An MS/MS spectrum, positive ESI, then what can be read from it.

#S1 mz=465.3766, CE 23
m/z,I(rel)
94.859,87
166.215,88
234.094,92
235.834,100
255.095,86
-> Ion formula probably C28H50NO4+. The selected precursor is its M+1 isotope peak. Retention time: 27.4 min.

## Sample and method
Organism: Homo sapiens
Acquired on: Thermo Orbitrap Exploris 240
This injection: time: 48 hours post infection; strain: HFF-hTERT fibroblasts; treatment: HCMV infection (TB40/E-GFP); material: cultured fibroblast cells; chromatography: Reversed phase; Phenomenex Kinetex C18 (100 x 2.1mm,2.6um)
Data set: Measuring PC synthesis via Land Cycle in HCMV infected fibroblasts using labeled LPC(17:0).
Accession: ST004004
